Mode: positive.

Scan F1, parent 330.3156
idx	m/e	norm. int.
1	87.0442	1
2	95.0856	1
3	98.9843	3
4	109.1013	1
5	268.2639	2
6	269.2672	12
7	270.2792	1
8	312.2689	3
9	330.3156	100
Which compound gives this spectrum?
Tentative composition C23H40N+. This ion alone may not settle the call. RT 9.5 min.

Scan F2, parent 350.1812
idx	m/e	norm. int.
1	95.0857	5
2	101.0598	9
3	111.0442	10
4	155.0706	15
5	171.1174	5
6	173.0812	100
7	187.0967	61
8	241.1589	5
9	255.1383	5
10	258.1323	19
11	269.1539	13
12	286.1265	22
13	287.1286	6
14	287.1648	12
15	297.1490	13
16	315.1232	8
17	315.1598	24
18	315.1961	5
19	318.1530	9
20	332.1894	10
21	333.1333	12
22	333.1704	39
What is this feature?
Tentative composition C15H28NO8+. RT 7.0 min.
Annotated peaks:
  95.0857: C7H11+
  101.0598: C5H9O2+
  111.0442: C6H7O2+
  155.0706: C8H11O3+ (loss of C7H17NO5)
  171.1174: C13H15+ (loss of C2H13NO8)
  173.0812: C8H13O4+ (loss of C7H15NO4)
  187.0967: C9H15O4+ (loss of C6H13NO4)

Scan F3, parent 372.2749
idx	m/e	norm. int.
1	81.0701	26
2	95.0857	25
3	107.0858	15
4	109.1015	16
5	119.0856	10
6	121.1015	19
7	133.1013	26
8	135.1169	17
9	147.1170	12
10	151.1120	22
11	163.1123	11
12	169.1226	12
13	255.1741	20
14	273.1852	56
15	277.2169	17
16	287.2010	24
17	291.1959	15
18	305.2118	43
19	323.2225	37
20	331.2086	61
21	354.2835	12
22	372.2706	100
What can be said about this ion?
Likely formula C20H34O5 ([M+NH4]+, ion C20H38NO5+). RT 10.7 min.
Annotated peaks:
  81.0701: C6H9+
  95.0857: C7H11+
  107.0858: C8H11+
  109.1015: C8H13+
  119.0856: C9H11+
  121.1015: C9H13+
  133.1013: C10H13+
  135.1169: C10H15+
  147.1170: C11H15+
  151.1120: C10H15O+
  163.1123: C11H15O+
  169.1226: C10H17O2+
  255.1741: C18H23O+ (loss of C2H15NO4)
  273.1852: C18H25O2+ (loss of C2H13NO3)
  277.2169: C18H29O2+ (loss of C2H9NO3)
  287.2010: C19H27O2+ (loss of CH11NO3)
  291.1959: C18H27O3+ (loss of C2H11NO2)
  305.2118: C19H29O3+ (loss of CH9NO2)
  323.2225: C19H31O4+ (loss of CH7NO)
  372.2706: C20H38NO5+ precursor

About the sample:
Source given for the study: environmental samples
MS platform: Q Exactive
Study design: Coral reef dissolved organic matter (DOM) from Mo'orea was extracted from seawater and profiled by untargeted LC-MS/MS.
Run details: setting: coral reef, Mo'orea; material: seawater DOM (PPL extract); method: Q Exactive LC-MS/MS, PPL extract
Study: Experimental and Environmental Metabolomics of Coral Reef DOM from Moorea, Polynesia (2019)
